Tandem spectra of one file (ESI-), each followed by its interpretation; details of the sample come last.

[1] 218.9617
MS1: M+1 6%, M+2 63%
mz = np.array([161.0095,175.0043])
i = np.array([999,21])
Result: Ion formula C8H5Cl2O3-; adduct and structure open. This scan alone may not settle the call. Some main peaks are unassigned, so the spectrum may be mixed. Eluted at 1.2 min. CE 35.

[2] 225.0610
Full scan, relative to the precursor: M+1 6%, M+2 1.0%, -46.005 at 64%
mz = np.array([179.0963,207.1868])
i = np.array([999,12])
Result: Tentative composition C7H13O8-. This scan alone may not settle the call. Some main peaks are unassigned, so the spectrum may be mixed. Eluted at 1.2 min. CE 35.

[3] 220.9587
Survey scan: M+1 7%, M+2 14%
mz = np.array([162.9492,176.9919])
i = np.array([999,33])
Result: Ion formula C8H5Cl2O3-; adduct and structure open. The selected precursor is its M+2 isotope peak. Eluted at 1.2 min. CE 35.

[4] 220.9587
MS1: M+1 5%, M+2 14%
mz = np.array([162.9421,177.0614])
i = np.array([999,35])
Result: Tentative composition C8H5Cl2O3-. The selected precursor is its M+2 isotope peak. Eluted at 1.3 min. CE 35.

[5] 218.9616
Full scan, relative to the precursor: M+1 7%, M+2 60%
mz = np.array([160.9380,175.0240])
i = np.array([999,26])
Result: Ion formula C8H5Cl2O3-; adduct and structure open. This scan alone may not settle the call. Some main peaks are unassigned, so the spectrum may be mixed. Eluted at 1.1 min. CE 35.

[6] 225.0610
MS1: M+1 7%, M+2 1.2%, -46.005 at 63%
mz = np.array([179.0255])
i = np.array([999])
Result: Tentative composition C7H13O8-. This scan alone may not settle the call. Some main peaks are unassigned, so the spectrum may be mixed. Eluted at 1.1 min. CE 35.

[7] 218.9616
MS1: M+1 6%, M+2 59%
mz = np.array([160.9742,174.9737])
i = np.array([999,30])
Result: Tentative composition C8H5Cl2O3-. This scan alone may not settle the call. Some main peaks are unassigned, so the spectrum may be mixed. Eluted at 1.1 min. CE 35.

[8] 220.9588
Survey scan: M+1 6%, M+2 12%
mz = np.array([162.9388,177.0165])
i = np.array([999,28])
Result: Tentative composition C8H5Cl2O3-. The selected precursor is its M+2 isotope peak. Eluted at 1.3 min. CE 35.

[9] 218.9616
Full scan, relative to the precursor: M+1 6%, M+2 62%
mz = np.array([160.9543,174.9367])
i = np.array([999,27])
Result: Tentative composition C8H5Cl2O3-. Some main peaks are unassigned, so the spectrum may be mixed. Eluted at 1.2 min. CE 35.

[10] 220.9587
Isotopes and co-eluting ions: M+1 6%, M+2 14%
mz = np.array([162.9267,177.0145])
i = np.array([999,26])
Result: Ion formula C8H5Cl2O3-; adduct and structure open. The selected precursor is its M+2 isotope peak. Eluted at 1.2 min. CE 35.

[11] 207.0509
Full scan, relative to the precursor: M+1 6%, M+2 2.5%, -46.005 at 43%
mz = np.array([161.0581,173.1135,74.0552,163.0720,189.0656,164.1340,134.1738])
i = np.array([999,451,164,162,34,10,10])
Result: Tentative composition C7H11O7-. Another ion of the same compound would help confirm this. Some main peaks are unassigned, so the spectrum may be mixed. Eluted at 1.2 min. CE 35.

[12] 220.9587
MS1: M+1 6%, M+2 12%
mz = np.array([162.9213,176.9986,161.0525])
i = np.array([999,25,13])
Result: Tentative composition C8H5Cl2O3-. The selected precursor is its M+2 isotope peak. Eluted at 1.3 min. CE 35.

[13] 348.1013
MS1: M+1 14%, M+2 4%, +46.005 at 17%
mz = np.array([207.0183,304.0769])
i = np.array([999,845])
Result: Tentative composition C16H18N3O4S-. This scan alone may not settle the call. Some main peaks are unassigned, so the spectrum may be mixed. Eluted at 1.3 min. CE 35.

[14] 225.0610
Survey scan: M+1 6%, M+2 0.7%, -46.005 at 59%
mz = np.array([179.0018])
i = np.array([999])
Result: Tentative composition C7H13O8-. This scan alone may not settle the call. Some main peaks are unassigned, so the spectrum may be mixed. Eluted at 1.1 min. CE 35.

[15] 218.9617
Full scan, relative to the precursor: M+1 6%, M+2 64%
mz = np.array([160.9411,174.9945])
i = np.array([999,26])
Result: Ion formula C8H5Cl2O3-; adduct and structure open. This scan alone may not settle the call. Some main peaks are unassigned, so the spectrum may be mixed. Eluted at 1.3 min. CE 35.

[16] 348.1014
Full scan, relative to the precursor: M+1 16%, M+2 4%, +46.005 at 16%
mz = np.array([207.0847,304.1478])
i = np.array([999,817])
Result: [M-H]- of C16H19N3O4S; a weak lead is Ampicillin, CC1(C)SC2C(NC(=O)C(N)c3ccccc3)C(=O)N2C1C(=O)O or something close to it. This scan alone may not settle the call. (p = 0.56). Eluted at 1.3 min. CE 35.
Ranked candidates for C16H19N3O4S [M-H]-: Ampicillin, CC1(C)SC2C(NC(=O)C(N)c3ccccc3)C(=O)N2C1C(=O)O: 0.56 | CC1(C)SC2CN(NC(=O)Cc3ccccc3)C(=O)N2C1C(=O)O: 0.06 | Penicillin T, CC1(C)SC2C(NC(=O)Cc3ccc(N)cc3)C(=O)N2C1C(=O)O: 0.06 | cephradine, CC1=C(C(=O)O)N2C(=O)C(NC(=O)C(N)C3=CCC=CC3)C2SC1: 0.04 | something else: 0.28
Assigned peaks: 207.0847: C12H15OS-

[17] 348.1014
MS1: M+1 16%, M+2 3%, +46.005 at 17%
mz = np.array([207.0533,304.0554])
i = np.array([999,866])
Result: [M-H]- of C16H19N3O4S; a weak lead is Ampicillin, CC1(C)SC2C(NC(=O)C(N)c3ccccc3)C(=O)N2C1C(=O)O or something close to it. This scan alone may not settle the call. (p = 0.56). Eluted at 1.2 min. CE 35.
Ranked candidates for C16H19N3O4S [M-H]-: Ampicillin, CC1(C)SC2C(NC(=O)C(N)c3ccccc3)C(=O)N2C1C(=O)O: 0.56 | CC1(C)SC2CN(NC(=O)Cc3ccccc3)C(=O)N2C1C(=O)O: 0.06 | Penicillin T, CC1(C)SC2C(NC(=O)Cc3ccc(N)cc3)C(=O)N2C1C(=O)O: 0.06 | cephradine, CC1=C(C(=O)O)N2C(=O)C(NC(=O)C(N)C3=CCC=CC3)C2SC1: 0.04 | something else: 0.28

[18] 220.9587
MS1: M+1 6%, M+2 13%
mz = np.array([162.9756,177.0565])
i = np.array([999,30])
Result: Tentative composition C8H5Cl2O3-. The selected precursor is its M+2 isotope peak. Eluted at 1.2 min. CE 35.

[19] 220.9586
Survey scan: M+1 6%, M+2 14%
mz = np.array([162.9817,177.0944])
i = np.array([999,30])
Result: Tentative composition C8H5Cl2O3-. The selected precursor is its M+2 isotope peak. Eluted at 1.1 min. CE 35.

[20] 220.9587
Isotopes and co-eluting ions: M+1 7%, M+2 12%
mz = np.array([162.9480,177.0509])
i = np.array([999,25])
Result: Ion formula C8H5Cl2O3-; adduct and structure open. The selected precursor is its M+2 isotope peak. Eluted at 1.1 min. CE 35.

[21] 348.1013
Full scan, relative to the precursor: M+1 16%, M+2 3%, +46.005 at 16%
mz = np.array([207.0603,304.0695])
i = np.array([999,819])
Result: [M-H]- of C16H19N3O4S; a weak lead is Ampicillin, CC1(C)SC2C(NC(=O)C(N)c3ccccc3)C(=O)N2C1C(=O)O or something close to it. This scan alone may not settle the call. (p = 0.56). Eluted at 1.2 min. CE 35.
Ranked candidates for C16H19N3O4S [M-H]-: Ampicillin, CC1(C)SC2C(NC(=O)C(N)c3ccccc3)C(=O)N2C1C(=O)O: 0.56 | CC1(C)SC2CN(NC(=O)Cc3ccccc3)C(=O)N2C1C(=O)O: 0.06 | Penicillin T, CC1(C)SC2C(NC(=O)Cc3ccc(N)cc3)C(=O)N2C1C(=O)O: 0.06 | cephradine, CC1=C(C(=O)O)N2C(=O)C(NC(=O)C(N)C3=CCC=CC3)C2SC1: 0.04 | something else: 0.28
Assigned peaks: 207.0603: C10H11N2OS-

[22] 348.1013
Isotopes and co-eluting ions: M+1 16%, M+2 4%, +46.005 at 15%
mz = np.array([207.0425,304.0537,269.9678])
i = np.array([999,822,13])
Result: [M-H]- of C16H19N3O4S; a weak lead is Ampicillin, CC1(C)SC2C(NC(=O)C(N)c3ccccc3)C(=O)N2C1C(=O)O or something close to it. This scan alone may not settle the call. (p = 0.56). Eluted at 1.1 min. CE 35.
Ranked candidates for C16H19N3O4S [M-H]-: Ampicillin, CC1(C)SC2C(NC(=O)C(N)c3ccccc3)C(=O)N2C1C(=O)O: 0.56 | CC1(C)SC2CN(NC(=O)Cc3ccccc3)C(=O)N2C1C(=O)O: 0.06 | Penicillin T, CC1(C)SC2C(NC(=O)Cc3ccc(N)cc3)C(=O)N2C1C(=O)O: 0.06 | cephradine, CC1=C(C(=O)O)N2C(=O)C(NC(=O)C(N)C3=CCC=CC3)C2SC1: 0.04 | something else: 0.28

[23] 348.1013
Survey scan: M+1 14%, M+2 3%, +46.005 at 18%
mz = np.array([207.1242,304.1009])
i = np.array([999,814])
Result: Tentative composition C16H18N3O4S-. This scan alone may not settle the call. Some main peaks are unassigned, so the spectrum may be mixed. Eluted at 1.1 min. CE 35.

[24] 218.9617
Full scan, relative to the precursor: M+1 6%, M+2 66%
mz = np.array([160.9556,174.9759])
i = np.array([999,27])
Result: [M-H]- of C8H6Cl2O3; best candidate, uncertain: 2,4-Dichlorophenoxyacetic acid, O=C(O)COc1ccc(Cl)cc1Cl. (p = 0.66). Eluted at 1.3 min. CE 35.
Ranked candidates for C8H6Cl2O3 [M-H]-: 2,4-Dichlorophenoxyacetic acid, O=C(O)COc1ccc(Cl)cc1Cl: 0.66 | 3,4-dichlorophenoxyacetic acid, O=C(O)COc1ccc(Cl)c(Cl)c1: 0.06 | something else: 0.28
Assigned peaks: 160.9556: C6H3Cl2O- loss of C2H2O2

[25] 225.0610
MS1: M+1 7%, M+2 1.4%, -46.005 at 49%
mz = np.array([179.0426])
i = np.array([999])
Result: Tentative composition C7H13O8-. This scan alone may not settle the call. Some main peaks are unassigned, so the spectrum may be mixed. Eluted at 1.2 min. CE 35.

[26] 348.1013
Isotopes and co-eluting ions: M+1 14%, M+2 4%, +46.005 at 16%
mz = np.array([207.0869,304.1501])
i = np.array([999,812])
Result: [M-H]- of C16H19N3O4S; a weak lead is Ampicillin, CC1(C)SC2C(NC(=O)C(N)c3ccccc3)C(=O)N2C1C(=O)O or something close to it. This scan alone may not settle the call. (p = 0.56). Eluted at 1.2 min. CE 35.
Ranked candidates for C16H19N3O4S [M-H]-: Ampicillin, CC1(C)SC2C(NC(=O)C(N)c3ccccc3)C(=O)N2C1C(=O)O: 0.56 | CC1(C)SC2CN(NC(=O)Cc3ccccc3)C(=O)N2C1C(=O)O: 0.06 | Penicillin T, CC1(C)SC2C(NC(=O)Cc3ccc(N)cc3)C(=O)N2C1C(=O)O: 0.06 | cephradine, CC1=C(C(=O)O)N2C(=O)C(NC(=O)C(N)C3=CCC=CC3)C2SC1: 0.04 | something else: 0.28
Assigned peaks: 207.0869: C12H15OS-

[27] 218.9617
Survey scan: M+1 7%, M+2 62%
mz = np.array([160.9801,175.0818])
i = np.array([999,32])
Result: Tentative composition C8H5Cl2O3-. This scan alone may not settle the call. Some main peaks are unassigned, so the spectrum may be mixed. Eluted at 1.3 min. CE 35.

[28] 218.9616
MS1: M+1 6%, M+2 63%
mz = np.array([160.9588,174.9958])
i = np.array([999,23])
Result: Ion formula C8H5Cl2O3-; adduct and structure open. This scan alone may not settle the call. Some main peaks are unassigned, so the spectrum may be mixed. Eluted at 1.2 min. CE 35.

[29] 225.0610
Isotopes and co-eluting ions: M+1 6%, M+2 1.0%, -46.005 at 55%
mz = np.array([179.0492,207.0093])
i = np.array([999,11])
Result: Tentative composition C7H13O8-. This scan alone may not settle the call. Some main peaks are unassigned, so the spectrum may be mixed. Eluted at 1.1 min. CE 35.

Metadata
Listed for the study as a whole: Jatropha curcas, blank sample
MS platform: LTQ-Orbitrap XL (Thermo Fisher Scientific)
This injection: organism: Jatropha curcas; tissue: fruit; dev stage: stage 3; isolate: KDRI2022_SE15_JC0003
Study: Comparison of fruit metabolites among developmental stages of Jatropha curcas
